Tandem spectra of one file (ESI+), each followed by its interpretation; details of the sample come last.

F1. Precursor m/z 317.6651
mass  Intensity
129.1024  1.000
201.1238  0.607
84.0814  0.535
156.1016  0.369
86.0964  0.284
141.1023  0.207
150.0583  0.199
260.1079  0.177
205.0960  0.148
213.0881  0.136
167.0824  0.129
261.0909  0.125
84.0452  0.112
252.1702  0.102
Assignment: Small ions: 86.0964 C5H12N+. Often a marker: 86.0964 (leucine or isoleucine immonium); isomers are possible. Formula: undetermined. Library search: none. Retention time: 1.4 min.

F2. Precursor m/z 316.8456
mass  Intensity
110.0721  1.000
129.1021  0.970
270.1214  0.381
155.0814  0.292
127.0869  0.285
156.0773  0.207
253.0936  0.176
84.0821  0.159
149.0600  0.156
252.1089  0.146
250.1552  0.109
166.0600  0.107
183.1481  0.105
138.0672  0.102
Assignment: Formula: undetermined. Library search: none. Retention time: 1.5 min.

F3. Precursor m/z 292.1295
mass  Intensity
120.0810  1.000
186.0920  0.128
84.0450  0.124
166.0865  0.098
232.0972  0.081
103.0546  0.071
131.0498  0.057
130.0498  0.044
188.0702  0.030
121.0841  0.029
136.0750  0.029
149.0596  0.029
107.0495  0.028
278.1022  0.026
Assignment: Ion formula C14H18N3O4+; adduct and structure open. Class: Carboxylic acids and derivatives. This scan alone may not settle the call. Retention time: 1.5 min.
Fragment ions: m/z 84.0450 C4H6NO+ | m/z 103.0546 C8H7+ | m/z 120.0810 C8H10N+ | m/z 130.0498 C5H8NO3+ | m/z 131.0498 C9H7O+ | m/z 166.0865 C9H12NO2+ | m/z 186.0920 C12H12NO+ | m/z 232.0972 C13H14NO3+
Structure candidates for C14H17N3O4 [M+H]+, most likely first: NC(CO)C(=O)NC(Cc1c[nH]c2ccccc12)C(=O)O 30% | Trp-Ser, NC(Cc1c[nH]c2ccccc12)C(=O)NC(CO)C(=O)O 3% | not listed 67%

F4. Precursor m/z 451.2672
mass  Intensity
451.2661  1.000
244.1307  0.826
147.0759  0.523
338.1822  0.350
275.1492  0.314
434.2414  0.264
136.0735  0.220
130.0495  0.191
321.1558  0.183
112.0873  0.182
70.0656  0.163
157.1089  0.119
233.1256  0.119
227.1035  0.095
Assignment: [M+H]+ of C21H34N6O5; a weak lead is Arg-Tyr-Ile, CCC(C)C(NC(=O)C(Cc1ccc(O)cc1)NC(=O)C(N)CCCN=C(N)N)C(=O)O or something close to it. Retention time: 1.6 min.
Fragment ions: m/z 70.0656 C4H8N+ | m/z 112.0873 C5H10N3+ | m/z 130.0495 C5H8NO3+ | m/z 147.0759 C5H11N2O3+ | m/z 157.1089 C6H13N4O+ | m/z 321.1558 C15H21N4O4+ | m/z 338.1822 C15H24N5O4+ | m/z 451.2661 C21H35N6O5+ (precursor)

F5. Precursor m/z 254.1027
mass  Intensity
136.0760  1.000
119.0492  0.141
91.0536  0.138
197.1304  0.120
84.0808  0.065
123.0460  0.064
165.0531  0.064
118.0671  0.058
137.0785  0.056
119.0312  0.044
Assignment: [M+H]+ of C12H15NO5; best candidate, uncertain: N-Lactoyl-tyrosine (N-Lac-Tyr), CC(O)C(=O)NC(Cc1ccc(O)cc1)C(=O)O. Class: Carboxylic acids and derivatives. Retention time: 1.7 min.
Fragment ions: m/z 84.0808 C5H10N+ | m/z 91.0536 C7H7+ | m/z 119.0492 C8H7O+ | m/z 136.0760 C8H10NO+
Structure candidates for C12H15NO5 [M+H]+, most likely first: N-Lactoyl-tyrosine (N-Lac-Tyr), CC(O)C(=O)NC(Cc1ccc(O)cc1)C(=O)O 66% | not listed 34%

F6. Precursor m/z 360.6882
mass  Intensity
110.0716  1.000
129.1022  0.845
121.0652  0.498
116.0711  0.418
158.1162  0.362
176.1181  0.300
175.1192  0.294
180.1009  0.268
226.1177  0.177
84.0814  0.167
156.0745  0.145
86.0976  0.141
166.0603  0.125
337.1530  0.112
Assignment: Small ions: 129.1022 C6H13N2O+, 121.0652 C8H9O+, 116.0711 C5H10NO2+, 110.0716 C5H8N3+. Often a marker: 110.0716 (histidine immonium); isomers are possible. Formula: undetermined. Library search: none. Retention time: 1.8 min.

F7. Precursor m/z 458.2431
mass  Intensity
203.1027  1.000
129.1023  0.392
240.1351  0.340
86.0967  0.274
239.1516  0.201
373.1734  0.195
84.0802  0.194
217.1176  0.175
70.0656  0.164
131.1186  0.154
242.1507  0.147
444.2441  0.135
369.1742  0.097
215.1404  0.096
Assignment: Small ions: 129.1023 C6H13N2O+, 86.0967 C5H12N+, 70.0656 C4H8N+. Often a marker: 86.0967 (leucine or isoleucine immonium), 70.0656 (proline immonium); isomers are possible. Formula: undetermined. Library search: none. Retention time: 1.9 min.

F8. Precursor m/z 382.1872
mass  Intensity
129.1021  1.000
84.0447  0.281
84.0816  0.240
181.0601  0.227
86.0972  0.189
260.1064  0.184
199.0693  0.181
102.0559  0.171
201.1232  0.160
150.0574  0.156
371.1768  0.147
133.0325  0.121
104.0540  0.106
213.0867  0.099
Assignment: Small ions: 129.1021 C6H13N2O+, 84.0447 C4H6NO+. Often a marker: 84.0447 (glutamate or glutamine fragment); isomers are possible. Formula: undetermined. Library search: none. Retention time: 1.9 min.

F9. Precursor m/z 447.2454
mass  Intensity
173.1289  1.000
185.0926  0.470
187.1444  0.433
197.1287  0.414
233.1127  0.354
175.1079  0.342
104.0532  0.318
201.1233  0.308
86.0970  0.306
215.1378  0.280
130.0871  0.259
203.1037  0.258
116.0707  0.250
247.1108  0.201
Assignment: Small ions: 173.1289 C8H17N2O2+, 116.0707 C5H10NO2+. Formula: undetermined. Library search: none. Retention time: 1.9 min.

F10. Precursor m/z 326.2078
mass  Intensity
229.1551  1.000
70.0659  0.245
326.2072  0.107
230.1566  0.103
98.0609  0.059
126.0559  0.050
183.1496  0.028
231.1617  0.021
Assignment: Ion C16H28N3O4+, likely [M+H]+ of C16H27N3O4; structure open. Class: Polypeptides. This scan alone may not settle the call. Retention time: 2.0 min.
Fragment ions: m/z 70.0659 C4H8N+ | m/z 98.0609 C5H8NO+ | m/z 126.0559 C6H8NO2+ | m/z 229.1551 C11H21N2O3+ | m/z 326.2072 C16H28N3O4+ (precursor)
Structure candidates for C16H27N3O4 [M+H]+, most likely first: Pro-Pro-Ile, CCC(C)C(NC(=O)C1CCCN1C(=O)C1CCCN1)C(=O)O 23% | Pro-Pro-Leu, CC(C)CC(NC(=O)C1CCCN1C(=O)C1CCCN1)C(=O)O 3% | not listed 74%

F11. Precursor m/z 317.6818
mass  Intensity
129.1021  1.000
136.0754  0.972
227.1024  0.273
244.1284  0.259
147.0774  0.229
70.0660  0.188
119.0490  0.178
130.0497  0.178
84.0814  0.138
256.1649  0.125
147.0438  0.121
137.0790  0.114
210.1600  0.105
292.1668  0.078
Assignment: Formula: undetermined. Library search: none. Retention time: 2.1 min.

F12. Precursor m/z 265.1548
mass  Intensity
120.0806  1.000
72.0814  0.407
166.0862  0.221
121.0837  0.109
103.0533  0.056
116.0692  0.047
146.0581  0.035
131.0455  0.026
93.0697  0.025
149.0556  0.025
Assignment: Ion C14H21N2O3+, likely [M+H]+ of C14H20N2O3; structure open. Retention time: 2.2 min.
Fragment ions: m/z 72.0814 C4H10N+ | m/z 103.0533 C8H7+ | m/z 120.0806 C8H10N+ | m/z 166.0862 C9H12NO2+
Structure candidates for C14H20N2O3 [M+H]+, most likely first: Valylphenylalanine, CC(C)C(N)C(=O)NC(Cc1ccccc1)C(=O)O 10% | not listed 90%

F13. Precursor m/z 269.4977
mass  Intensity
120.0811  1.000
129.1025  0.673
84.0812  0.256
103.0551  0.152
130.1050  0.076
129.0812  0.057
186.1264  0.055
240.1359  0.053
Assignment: Formula: undetermined. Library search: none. Retention time: 2.2 min.

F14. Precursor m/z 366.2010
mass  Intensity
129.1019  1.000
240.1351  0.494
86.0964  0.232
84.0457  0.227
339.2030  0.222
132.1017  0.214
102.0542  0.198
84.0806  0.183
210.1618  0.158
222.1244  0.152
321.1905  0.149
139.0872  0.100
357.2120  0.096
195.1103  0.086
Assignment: Small ions: 132.1017 C6H14NO2+, 129.1019 C6H13N2O+, 86.0964 C5H12N+, 84.0806 C5H10N+. Often a marker: 86.0964 (leucine or isoleucine immonium), 84.0806 (lysine or pipecolate immonium); isomers are possible. Formula: undetermined. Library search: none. Retention time: 2.3 min.

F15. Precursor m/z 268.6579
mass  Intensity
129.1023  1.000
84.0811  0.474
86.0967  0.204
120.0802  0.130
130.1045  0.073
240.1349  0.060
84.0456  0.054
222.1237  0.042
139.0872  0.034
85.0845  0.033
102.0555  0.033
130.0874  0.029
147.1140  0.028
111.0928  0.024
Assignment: Formula: undetermined. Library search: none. Retention time: 2.5 min.

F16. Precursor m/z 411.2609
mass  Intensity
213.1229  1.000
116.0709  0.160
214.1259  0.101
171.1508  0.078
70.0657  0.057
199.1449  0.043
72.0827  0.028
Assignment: [M+H]+ of C20H34N4O5; a weak lead is CC(C)C(N)C(=O)NC(C(=O)N1CCCC1C(=O)N1CCCC1C(=O)O)C(C)C or something close to it. Retention time: 2.5 min.
Fragment ions: m/z 70.0657 C4H8N+ | m/z 116.0709 C5H10NO2+ | m/z 199.1449 C10H19N2O2+ | m/z 213.1229 C10H17N2O3+
Structure candidates for C20H34N4O5 [M+H]+, most likely first: CC(C)C(N)C(=O)NC(C(=O)N1CCCC1C(=O)N1CCCC1C(=O)O)C(C)C 46% | not listed 54%

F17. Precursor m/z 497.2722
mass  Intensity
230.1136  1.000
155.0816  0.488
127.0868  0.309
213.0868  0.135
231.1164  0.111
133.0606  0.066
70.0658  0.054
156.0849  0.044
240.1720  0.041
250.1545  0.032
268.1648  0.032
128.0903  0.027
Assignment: [M+H]+ of C22H36N6O7; a weak lead is CCC(C)C(NC(=O)C1CCCN1C(=O)CN)C(=O)N1CCCC1C(=O)NC(CC(N)=O)C(=O)O or something close to it. Class: Polypeptides. Retention time: 2.5 min.
Fragment ions: m/z 70.0658 C4H8N+ | m/z 127.0868 C6H11N2O+ | m/z 133.0606 C4H9N2O3+ | m/z 155.0816 C7H11N2O2+ | m/z 213.0868 C9H13N2O4+ | m/z 230.1136 C9H16N3O4+
Structure candidates for C22H36N6O7 [M+H]+, most likely first: CCC(C)C(NC(=O)C1CCCN1C(=O)CN)C(=O)N1CCCC1C(=O)NC(CC(N)=O)C(=O)O 30% | CC(C)CC(NC(=O)C1CCCN1C(=O)CN)C(=O)N1CCCC1C(=O)NC(CC(N)=O)C(=O)O (in silico) 10% | not listed 60%

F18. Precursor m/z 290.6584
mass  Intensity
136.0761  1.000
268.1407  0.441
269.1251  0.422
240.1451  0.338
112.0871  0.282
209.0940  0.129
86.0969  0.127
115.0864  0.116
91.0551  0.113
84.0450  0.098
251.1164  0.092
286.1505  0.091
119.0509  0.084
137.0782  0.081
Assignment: Small ions: 86.0969 C5H12N+. Formula: undetermined. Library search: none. Retention time: 2.6 min.

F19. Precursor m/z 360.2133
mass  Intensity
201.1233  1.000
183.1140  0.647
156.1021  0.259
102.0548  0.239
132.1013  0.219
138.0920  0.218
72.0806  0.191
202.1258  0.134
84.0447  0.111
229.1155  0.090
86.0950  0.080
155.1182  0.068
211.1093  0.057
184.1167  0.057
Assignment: [M+H]+ of C16H29N3O6; a weak lead is Glu-Val-Leu, CC(C)CC(NC(=O)C(NC(=O)C(N)CCC(=O)O)C(C)C)C(=O)O or something close to it. Retention time: 2.7 min.
Fragment ions: m/z 72.0806 C4H10N+ | m/z 84.0447 C4H6NO+ | m/z 102.0548 C4H8NO2+ | m/z 132.1013 C6H14NO2+ | m/z 138.0920 C8H12NO+ | m/z 155.1182 C8H15N2O+ | m/z 156.1021 C8H14NO2+ | m/z 201.1233 C9H17N2O3+
Structure candidates for C16H29N3O6 [M+H]+, most likely first: Glu-Val-Leu, CC(C)CC(NC(=O)C(NC(=O)C(N)CCC(=O)O)C(C)C)C(=O)O 32% | Glu-Val-Ile, CCC(C)C(NC(=O)C(NC(=O)C(N)CCC(=O)O)C(C)C)C(=O)O 11% | not listed 57%

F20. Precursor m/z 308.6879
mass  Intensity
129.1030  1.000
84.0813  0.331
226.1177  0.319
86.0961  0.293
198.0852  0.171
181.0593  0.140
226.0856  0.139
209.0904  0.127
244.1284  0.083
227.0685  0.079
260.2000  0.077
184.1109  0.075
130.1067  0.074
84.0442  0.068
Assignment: Small ions: 86.0961 C5H12N+, 84.0442 C4H6NO+. Often a marker: 86.0961 (leucine or isoleucine immonium); isomers are possible. Formula: undetermined. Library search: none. Retention time: 2.7 min.

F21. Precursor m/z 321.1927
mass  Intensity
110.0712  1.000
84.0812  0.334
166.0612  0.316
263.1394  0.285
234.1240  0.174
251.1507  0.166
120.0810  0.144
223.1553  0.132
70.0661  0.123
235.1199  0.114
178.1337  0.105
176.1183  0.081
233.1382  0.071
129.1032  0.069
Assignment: Ion C16H25N4O3+, likely [M+H]+ of C16H24N4O3; structure open. This scan alone may not settle the call. Retention time: 2.8 min.
Fragment ions: m/z 70.0661 C4H8N+ | m/z 84.0812 C5H10N+ | m/z 110.0712 C5H8N3+ | m/z 120.0810 C8H10N+ | m/z 129.1032 C6H13N2O+ | m/z 166.0612 C7H8N3O2+ | m/z 176.1183 C10H14N3+ | m/z 178.1337 C10H16N3+ | m/z 223.1553 C11H19N4O+ | m/z 234.1240 C12H16N3O2+ | m/z 251.1507 C12H19N4O2+ | m/z 263.1394 C14H19N2O3+
Structure candidates for C16H24N4O3 [M+H]+, most likely first: CN=C(N)NCCCCNC(=O)C=Cc1ccc(O)c(OC)c1 (in silico) 16% | not listed 84%

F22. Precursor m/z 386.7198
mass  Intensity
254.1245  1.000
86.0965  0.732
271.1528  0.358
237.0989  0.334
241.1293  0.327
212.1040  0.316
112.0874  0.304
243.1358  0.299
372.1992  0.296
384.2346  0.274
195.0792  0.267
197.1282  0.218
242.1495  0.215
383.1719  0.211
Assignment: Small ions: 112.0874 C5H10N3+, 86.0965 C5H12N+. Often a marker: 86.0965 (leucine or isoleucine immonium); isomers are possible. Formula: undetermined. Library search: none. Retention time: 2.8 min.

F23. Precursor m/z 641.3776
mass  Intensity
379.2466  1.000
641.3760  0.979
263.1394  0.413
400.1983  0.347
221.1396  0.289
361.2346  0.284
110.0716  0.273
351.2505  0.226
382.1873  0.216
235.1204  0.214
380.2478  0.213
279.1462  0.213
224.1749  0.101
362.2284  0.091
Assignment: Ion C32H49N8O6+, likely [M+H]+ of C32H48N8O6; structure open. Class: Polypeptides. Retention time: 2.9 min.
Fragment ions: m/z 110.0716 C5H8N3+ | m/z 224.1749 C12H22N3O+ | m/z 235.1204 C13H17NO3+• | m/z 263.1394 C14H19N2O3+ | m/z 279.1462 C15H21NO4+• | m/z 351.2505 C17H31N6O2+ | m/z 361.2346 C18H29N6O2+ | m/z 362.2284 C16H32N3O6+ | m/z 379.2466 C20H33N3O4+• | m/z 382.1873 C20H24N5O3+ | m/z 400.1983 C20H26N5O4+ | m/z 641.3760 C32H49N8O6+ (precursor)
Structure candidates for C32H48N8O6 [M+H]+, most likely first: CCC(C)C(NC(=O)C(N)CCCCN)C(=O)NC(Cc1cnc[nH]1)C(=O)N1CCCC1C(=O)NC(Cc1ccccc1)C(=O)O 21% | not listed 79%

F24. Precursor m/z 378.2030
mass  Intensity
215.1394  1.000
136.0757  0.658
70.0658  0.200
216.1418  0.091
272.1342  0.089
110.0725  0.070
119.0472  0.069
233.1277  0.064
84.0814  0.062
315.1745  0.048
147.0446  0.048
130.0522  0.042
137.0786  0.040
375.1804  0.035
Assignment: [M+H]+ of C19H27N3O5; a weak lead is Tyr-Pro-Val, CC(C)C(NC(=O)C1CCCN1C(=O)C(N)Cc1ccc(O)cc1)C(=O)O or something close to it. Class: Carboxylic acids and derivatives. Retention time: 2.9 min.
Fragment ions: m/z 70.0658 C4H8N+ | m/z 84.0814 C5H10N+ | m/z 136.0757 C8H10NO+ | m/z 147.0446 C9H7O2+ | m/z 215.1394 C10H19N2O3+ | m/z 233.1277 C13H17N2O2+
Structure candidates for C19H27N3O5 [M+H]+, most likely first: Tyr-Pro-Val, CC(C)C(NC(=O)C1CCCN1C(=O)C(N)Cc1ccc(O)cc1)C(=O)O 63% | not listed 37%

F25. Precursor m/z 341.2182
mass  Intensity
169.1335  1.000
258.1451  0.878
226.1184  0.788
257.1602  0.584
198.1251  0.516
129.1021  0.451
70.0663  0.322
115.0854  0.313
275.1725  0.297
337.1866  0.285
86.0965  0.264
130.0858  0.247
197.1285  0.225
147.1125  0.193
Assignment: Ion C16H29N4O4+, likely [M+H]+ of C16H28N4O4; structure open. Retention time: 2.9 min.
Fragment ions: m/z 86.0965 C5H12N+ | m/z 129.1021 C6H13N2O+ | m/z 130.0858 C6H12NO2+ | m/z 147.1125 C6H15N2O2+ | m/z 169.1335 C9H17N2O+ | m/z 197.1285 C10H17N2O2+ | m/z 226.1184 C10H16N3O3+ | m/z 257.1602 C11H21N4O3+ | m/z 258.1451 C11H20N3O4+

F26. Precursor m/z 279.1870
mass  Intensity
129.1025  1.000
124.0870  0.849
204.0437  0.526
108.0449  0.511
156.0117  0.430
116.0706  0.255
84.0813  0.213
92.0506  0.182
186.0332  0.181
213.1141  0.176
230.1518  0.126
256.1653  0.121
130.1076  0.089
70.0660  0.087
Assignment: Small ions: 129.1025 C6H13N2O+. Formula: undetermined. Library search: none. Retention time: 3.0 min.

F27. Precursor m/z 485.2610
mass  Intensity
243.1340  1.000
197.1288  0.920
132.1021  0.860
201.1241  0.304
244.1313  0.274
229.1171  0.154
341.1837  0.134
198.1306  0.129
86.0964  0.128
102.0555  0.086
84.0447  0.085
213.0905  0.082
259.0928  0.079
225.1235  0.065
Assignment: Tentative composition C22H37N4O8+. This scan alone may not settle the call. Retention time: 3.0 min.
Fragment ions: m/z 84.0447 C4H6NO+ | m/z 86.0964 C5H12N+ | m/z 102.0555 C4H8NO2+ | m/z 132.1021 C6H14NO2+ | m/z 197.1288 C10H17N2O2+ | m/z 201.1241 C9H17N2O3+ | m/z 213.0905 C14H13O2+ | m/z 225.1235 C11H17N2O3+ | m/z 243.1340 C11H19N2O4+ | m/z 259.0928 C10H15N2O6+ | m/z 341.1837 C17H27NO6+•

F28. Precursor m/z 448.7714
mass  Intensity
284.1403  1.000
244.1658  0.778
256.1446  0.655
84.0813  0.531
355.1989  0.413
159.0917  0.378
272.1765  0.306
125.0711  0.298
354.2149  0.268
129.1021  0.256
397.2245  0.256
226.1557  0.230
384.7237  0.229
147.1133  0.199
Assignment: Small ions: 159.0917 C10H11N2+, 147.1133 C6H15N2O2+, 129.1021 C6H13N2O+, 125.0711 C6H9N2O+. Often a marker: 159.0917 (tryptophan immonium); isomers are possible. Formula: undetermined. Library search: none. Retention time: 3.0 min.

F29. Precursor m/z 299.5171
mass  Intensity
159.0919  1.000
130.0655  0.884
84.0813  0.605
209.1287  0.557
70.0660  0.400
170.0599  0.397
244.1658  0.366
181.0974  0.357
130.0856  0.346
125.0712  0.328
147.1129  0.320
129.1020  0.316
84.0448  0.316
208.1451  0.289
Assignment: Small ions: 84.0813 C5H10N+, 84.0448 C4H6NO+. Often a marker: 84.0813 (lysine or pipecolate immonium), 84.0448 (glutamate or glutamine fragment); isomers are possible. Formula: undetermined. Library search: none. Retention time: 3.0 min.

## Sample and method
Source given for the study: food metagenome
Instrument: maXis
Method: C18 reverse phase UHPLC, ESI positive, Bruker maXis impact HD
Material: Cheese_cow_semi_hard_or_soft
Setting: solid material, frozen
Extract: ethanol-water (19:1)
Data set: GFOP - Food - Beverage - Data set 1
Tags: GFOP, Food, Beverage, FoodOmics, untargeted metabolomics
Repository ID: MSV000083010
